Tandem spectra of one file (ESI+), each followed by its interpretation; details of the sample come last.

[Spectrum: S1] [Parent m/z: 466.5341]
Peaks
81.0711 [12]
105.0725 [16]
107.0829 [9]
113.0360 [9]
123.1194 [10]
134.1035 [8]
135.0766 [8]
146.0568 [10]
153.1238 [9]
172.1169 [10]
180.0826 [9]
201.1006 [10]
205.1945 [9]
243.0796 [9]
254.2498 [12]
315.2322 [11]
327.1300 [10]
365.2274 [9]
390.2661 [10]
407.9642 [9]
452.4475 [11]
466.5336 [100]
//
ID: Best ion formula, uncertain: C32H68N+. It comes off at 9.8 min.

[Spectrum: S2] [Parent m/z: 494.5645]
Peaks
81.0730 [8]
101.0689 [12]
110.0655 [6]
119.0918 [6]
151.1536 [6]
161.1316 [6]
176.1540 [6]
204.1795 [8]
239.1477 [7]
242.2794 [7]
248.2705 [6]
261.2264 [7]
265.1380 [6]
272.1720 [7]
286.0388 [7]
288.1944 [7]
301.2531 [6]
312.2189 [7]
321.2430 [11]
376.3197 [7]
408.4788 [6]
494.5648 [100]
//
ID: Best ion formula, uncertain: C34H72N+. This scan alone may not settle the call. It comes off at 9.4 min.

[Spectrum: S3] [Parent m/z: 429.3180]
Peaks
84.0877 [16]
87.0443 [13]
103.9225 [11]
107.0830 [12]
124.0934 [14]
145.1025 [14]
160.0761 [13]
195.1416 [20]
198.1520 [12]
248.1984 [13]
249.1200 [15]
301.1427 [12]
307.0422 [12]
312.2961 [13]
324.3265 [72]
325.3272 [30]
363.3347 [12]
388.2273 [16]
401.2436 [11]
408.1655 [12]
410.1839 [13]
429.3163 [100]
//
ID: Small ions: 87.0443 C4H7O2+. It comes off at 7.8 min.

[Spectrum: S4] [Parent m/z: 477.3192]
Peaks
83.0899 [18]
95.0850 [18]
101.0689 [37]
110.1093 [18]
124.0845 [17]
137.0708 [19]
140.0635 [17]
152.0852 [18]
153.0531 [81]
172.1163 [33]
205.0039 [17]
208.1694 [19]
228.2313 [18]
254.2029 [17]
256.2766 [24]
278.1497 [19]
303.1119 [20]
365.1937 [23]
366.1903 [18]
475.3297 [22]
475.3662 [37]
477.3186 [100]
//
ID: Small ions: 95.0850 C7H11+. It comes off at 9.8 min.

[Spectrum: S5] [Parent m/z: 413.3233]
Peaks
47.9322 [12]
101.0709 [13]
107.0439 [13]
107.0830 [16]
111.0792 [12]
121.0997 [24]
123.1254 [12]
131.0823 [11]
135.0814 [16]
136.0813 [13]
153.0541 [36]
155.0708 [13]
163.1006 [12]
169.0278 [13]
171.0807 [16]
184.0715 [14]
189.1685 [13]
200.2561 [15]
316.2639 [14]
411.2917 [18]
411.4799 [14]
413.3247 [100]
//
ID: Small ions: 135.0814 C9H11O+, 101.0709 C4H9N2O+. It comes off at 8.7 min.

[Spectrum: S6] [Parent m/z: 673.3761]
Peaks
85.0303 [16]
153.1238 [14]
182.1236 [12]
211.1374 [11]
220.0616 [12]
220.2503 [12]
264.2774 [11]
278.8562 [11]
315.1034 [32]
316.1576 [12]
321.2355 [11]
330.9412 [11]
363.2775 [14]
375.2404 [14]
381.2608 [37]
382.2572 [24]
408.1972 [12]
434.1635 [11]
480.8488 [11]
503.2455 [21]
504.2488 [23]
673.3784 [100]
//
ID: Best ion formula, uncertain: C32H58NaO13+. This scan alone may not settle the call. It comes off at 7.0 min.

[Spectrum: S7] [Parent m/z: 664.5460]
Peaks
111.0772 [7]
172.1066 [7]
209.1147 [7]
235.1346 [7]
254.0763 [7]
320.9295 [6]
321.2402 [70] <C20H33O3+>
322.2429 [17]
323.2199 [10] <C19H31O4+>
323.2554 [12] <C20H35O3+>
327.2202 [8]
343.2206 [7]
363.2489 [7]
365.2286 [9]
365.2775 [6]
365.3424 [7] <C24H45O2+>
366.2982 [100] <C22H40NO3+>
366.3479 [8]
366.8859 [7]
367.2974 [29]
368.3040 [9]
368.3532 [6] <C23H46NO2+>
//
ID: Best ion formula, uncertain: C40H74NO6+. This scan alone may not settle the call. Confidence 0.73. It comes off at 7.8 min.

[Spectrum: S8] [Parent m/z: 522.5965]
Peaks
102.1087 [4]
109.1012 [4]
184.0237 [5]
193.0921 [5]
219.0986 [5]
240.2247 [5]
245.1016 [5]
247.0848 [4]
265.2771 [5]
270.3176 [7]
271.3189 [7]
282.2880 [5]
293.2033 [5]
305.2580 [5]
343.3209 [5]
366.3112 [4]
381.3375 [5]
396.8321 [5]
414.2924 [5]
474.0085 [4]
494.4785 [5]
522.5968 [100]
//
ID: Best ion formula, uncertain: C36H76N+. It comes off at 9.0 min.

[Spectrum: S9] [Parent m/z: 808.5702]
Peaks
98.9835 [6] <H4O4P+>
184.0732 [100] <C5H15NO4P+>
186.0777 [6]
262.9062 [6]
279.1919 [7]
298.2454 [7]
309.2126 [8]
333.2382 [8]
355.2755 [6]
363.2249 [7]
379.2483 [6] <C22H35O5+>
415.2763 [7]
469.2990 [6]
487.2211 [7]
497.3427 [9] <C28H49O7+>
548.2676 [8]
575.3376 [6]
650.4387 [10] <C33H65NO9P+>
690.4698 [9] <C36H69NO9P+>
790.5604 [13] <C42H81NO10P+>
806.5383 [6]
808.5779 [30] <C42H83NO11P+ (precursor)>
//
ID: Best ion formula, uncertain: C42H83NO11P+. Class: Glycerophospholipids. Confidence 0.84. It comes off at 7.9 min.
Candidates, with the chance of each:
- CCCCCCCCCCCCCCCC(=O)OCC(COP(=O)([O-])OCC[N+](C)(C)C)OC(=O)CCCCCCCC1OOC(CCCCCCCC)O1 as [M+H]+: 0.38
- CCCCCCCCCCCCCCCC(=O)OCC(COP(=O)(O)OCC[N+](C)(C)C)OC(=O)CCCCCCCC1OOOC1CCCCCCCC as [M]+: 0.07
- none of these: 0.55

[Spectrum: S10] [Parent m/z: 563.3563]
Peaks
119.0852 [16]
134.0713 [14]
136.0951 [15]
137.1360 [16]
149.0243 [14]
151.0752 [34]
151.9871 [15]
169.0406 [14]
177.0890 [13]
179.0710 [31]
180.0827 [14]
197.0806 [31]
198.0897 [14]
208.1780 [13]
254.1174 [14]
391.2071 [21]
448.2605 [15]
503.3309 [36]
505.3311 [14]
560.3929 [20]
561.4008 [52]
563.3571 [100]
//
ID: Small ions: 119.0852 C9H11+. It comes off at 9.8 min.

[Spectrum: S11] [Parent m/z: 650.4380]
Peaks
157.0873 [8]
184.0730 [100] <C5H15NO4P+>
186.0750 [12]
222.0775 [6] <C11H12NO4+>
286.8361 [7]
293.1319 [11]
304.2621 [12] <C20H34NO+>
307.2025 [6] <C15H32O4P+>
311.3063 [7]
321.2439 [9]
322.1914 [7]
327.2326 [7] <C22H31O2+>
329.1468 [7]
333.2309 [7]
335.2150 [8]
339.8932 [7]
343.2237 [7]
349.2402 [17] <C24H31NO+•>
350.2671 [18] <C21H36NO3+>
355.1481 [9]
363.2476 [7]
409.2787 [7]
//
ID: Probably PC 25:1;O, C33H64NO9P, as [M+H]+. Confidence 0.75. It comes off at 7.9 min.

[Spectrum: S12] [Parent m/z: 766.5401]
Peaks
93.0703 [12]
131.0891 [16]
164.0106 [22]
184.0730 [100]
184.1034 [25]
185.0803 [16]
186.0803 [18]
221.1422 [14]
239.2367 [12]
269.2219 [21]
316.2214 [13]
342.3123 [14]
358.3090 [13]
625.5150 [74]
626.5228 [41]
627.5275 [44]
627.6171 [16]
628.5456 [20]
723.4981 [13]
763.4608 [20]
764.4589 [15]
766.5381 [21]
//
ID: The ion is C43H77NO8P+. It comes off at 9.8 min.

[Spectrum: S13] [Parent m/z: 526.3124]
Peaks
81.0712 [11]
88.0368 [12]
98.9855 [15]
109.1021 [12] <C8H13+>
137.1338 [11]
143.0839 [13]
155.0138 [20]
167.9810 [14]
173.0180 [11]
184.0738 [51] <C5H15NO4P+>
185.9972 [14]
247.2443 [13]
301.1398 [14] <C11H26O7P+>
302.1525 [14]
303.2991 [12]
341.3044 [100] <C21H41O3+>
342.3111 [31]
354.2974 [15] <C21H40NO3+>
421.2697 [19] <C21H42O6P+>
449.3374 [12]
465.2347 [21]
466.2404 [16]
//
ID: Tentatively the lipid LPS 18:0 (C24H48NO9P, [M+H]+). Confidence 0.58. It comes off at 7.4 min.

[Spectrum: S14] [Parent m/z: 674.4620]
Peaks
184.0709 [16]
205.0895 [16] <C15H11N+•>
233.1426 [16]
267.1213 [100] <C14H19O5+>
267.1786 [16] <C12H27O6+>
319.2511 [19] <C20H33NO2+•>
321.2382 [20]
323.1867 [56] <C18H27O5+>
324.1874 [35] <C25H24+•>
343.2585 [22]
375.2913 [21]
377.2749 [20]
415.1753 [39]
416.2369 [14] <C21H36O8+•>
419.3247 [18]
433.1831 [44] <C23H29O8+>
434.1879 [27]
471.2381 [47]
489.2493 [25] <C27H37O8+>
527.3000 [30]
528.3045 [15]
545.3160 [19]
//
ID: Best ion formula, uncertain: C39H64NO8+. This scan alone may not settle the call. Confidence 0.76. It comes off at 8.7 min.

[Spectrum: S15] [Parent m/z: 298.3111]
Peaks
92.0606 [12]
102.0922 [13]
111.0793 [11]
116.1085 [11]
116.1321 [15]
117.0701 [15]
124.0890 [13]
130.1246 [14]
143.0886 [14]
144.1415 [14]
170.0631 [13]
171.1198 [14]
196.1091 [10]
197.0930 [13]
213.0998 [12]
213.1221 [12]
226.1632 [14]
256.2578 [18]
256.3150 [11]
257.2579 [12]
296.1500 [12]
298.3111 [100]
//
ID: Best ion formula, uncertain: C19H40NO+. Much of the strong signal is not assigned to this ion. It comes off at 9.5 min.

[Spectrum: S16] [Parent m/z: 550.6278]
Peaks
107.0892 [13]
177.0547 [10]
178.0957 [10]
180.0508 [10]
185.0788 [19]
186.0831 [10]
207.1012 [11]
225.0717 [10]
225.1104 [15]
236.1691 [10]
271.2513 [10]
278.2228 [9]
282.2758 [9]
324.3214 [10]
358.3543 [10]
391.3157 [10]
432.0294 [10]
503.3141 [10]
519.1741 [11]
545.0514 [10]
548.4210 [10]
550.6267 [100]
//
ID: Best ion formula, uncertain: C38H80N+. It comes off at 9.5 min.

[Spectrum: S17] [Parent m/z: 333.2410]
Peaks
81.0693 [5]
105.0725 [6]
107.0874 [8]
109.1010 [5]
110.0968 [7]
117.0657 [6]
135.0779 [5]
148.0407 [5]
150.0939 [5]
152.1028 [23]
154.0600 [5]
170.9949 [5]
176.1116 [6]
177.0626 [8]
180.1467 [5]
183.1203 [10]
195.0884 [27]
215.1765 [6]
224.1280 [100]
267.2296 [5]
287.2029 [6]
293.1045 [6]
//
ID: Best ion formula, uncertain: C21H33O3+. This spectrum alone may not be enough to confirm it. Much of the strong signal is not assigned to this ion. It comes off at 8.5 min.

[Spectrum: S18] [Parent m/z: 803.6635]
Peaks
104.1090 [7]
171.0963 [7]
184.0736 [100] <C5H15NO4P+>
185.0776 [12]
199.1801 [7] <C11H23N2O+>
284.0002 [6]
316.2285 [7] <C20H30NO2+>
356.3551 [6]
403.3230 [6]
431.3065 [7]
449.3329 [9]
457.3190 [7]
504.3486 [6]
564.5934 [6]
603.5214 [8]
661.6288 [6]
661.6771 [7]
663.6369 [6] <C42H83N2O3+>
770.6470 [7]
786.5598 [6]
801.4676 [6]
803.6544 [11] <C45H92N2O7P+ (precursor)>
//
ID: Probably SM 40:1;O3, C45H91N2O7P, as [M+H]+. Confidence 0.75. It comes off at 8.9 min.

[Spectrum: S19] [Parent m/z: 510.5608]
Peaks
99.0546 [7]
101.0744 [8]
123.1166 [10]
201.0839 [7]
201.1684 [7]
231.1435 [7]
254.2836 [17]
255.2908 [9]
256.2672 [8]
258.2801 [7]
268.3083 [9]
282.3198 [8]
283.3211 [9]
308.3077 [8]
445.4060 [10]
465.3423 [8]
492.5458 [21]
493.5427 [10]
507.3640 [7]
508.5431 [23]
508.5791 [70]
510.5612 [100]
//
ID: Best ion formula, uncertain: C34H72NO+. This scan alone may not settle the call. It comes off at 9.8 min.

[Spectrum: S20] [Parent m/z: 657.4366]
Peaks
161.0080 [6] <C5H5O6+>
163.1102 [7] <C11H15O+>
267.1237 [100] <C14H19O5+>
268.1273 [17]
269.1277 [7]
314.7353 [7]
323.1865 [92] <C18H27O5+>
324.1883 [13]
325.1856 [6] <C14H29O8+>
346.1629 [6]
377.2696 [10] <C23H37O4+>
379.2485 [7] <C22H35O5+>
415.1745 [19] <C23H27O7+>
416.1758 [9]
417.1819 [7]
433.1854 [7] <C23H29O8+>
471.2392 [31] <C27H35O7+>
472.2415 [15]
489.2606 [8]
490.2570 [8]
527.2999 [26] <C31H43O7+>
528.2981 [11]
//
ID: Tentatively CC(C)(C)c1cc(CCC(=O)OCC(CO)(CO)COC(=O)CCc2cc(C(C)(C)C)c(O)c(C(C)(C)C)c2)cc(C(C)(C)C)c1O (C39H60O8, [M+H]+). Class: Benzene and substituted derivatives. Confidence 0.60. It comes off at 8.7 min.
Candidates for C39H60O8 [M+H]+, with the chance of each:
- CC(C)(C)c1cc(CCC(=O)OCC(CO)(CO)COC(=O)CCc2cc(C(C)(C)C)c(O)c(C(C)(C)C)c2)cc(C(C)(C)C)c1O: 0.60
- CC(C)(C)c1cc(CCC(=O)OCC(C)(COC(=O)CCc2cc(C(C)(C)C)c(O)c(C(C)(C)C)c2)C(O)O)cc(C(C)(C)C)c1O: 0.07
- none of these: 0.33

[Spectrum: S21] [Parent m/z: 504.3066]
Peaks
120.9725 [12]
146.0162 [10]
159.0441 [9] <C10H7O2+>
161.0887 [11]
176.9886 [9]
205.0866 [10] <C12H13O3+>
251.1698 [11]
267.0901 [12]
293.2115 [9]
301.1462 [9]
330.2188 [10]
333.2454 [10]
341.3036 [22] <C21H41O3+>
342.3098 [11]
366.2467 [11]
369.2237 [10]
381.2935 [10]
443.2595 [15]
461.2624 [100] <C21H43NaO7P+>
461.3195 [17]
462.2682 [22]
504.3034 [33] <C23H48NNaO7P+ (precursor)>
//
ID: Probably LPE 18:0, C23H48NO7P, as [M+Na]+. Confidence 0.82. It comes off at 7.4 min.

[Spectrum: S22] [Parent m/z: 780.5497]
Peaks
146.9844 [11] <C4H4O4P+>
179.1504 [6]
184.0734 [100] <C5H15NO4P+>
296.2918 [6]
337.1029 [7]
361.2841 [7] <C20H42O3P+>
375.0060 [7]
451.0708 [6]
468.8082 [6]
522.5494 [6]
522.5948 [6]
549.9398 [6]
575.5050 [9]
589.5129 [10]
597.4952 [20]
598.4861 [10]
599.4910 [9]
605.5421 [6]
721.4813 [12] <C41H70O8P+>
722.4792 [8] <C40H69NO8P+>
723.5053 [14]
780.5511 [23] <C44H79NO8P+ (precursor)>
//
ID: Tentatively the lipid PC 36:5 (C44H78NO8P, [M+H]+). Confidence 0.58. It comes off at 8.9 min.

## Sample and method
Organism: Pseudomonas aeruginosa
Mass spectrometer: maXis
Treatment: bicarbonate
Strain: PACF08
Title: Bicarbonate and Pseudomonas 3D
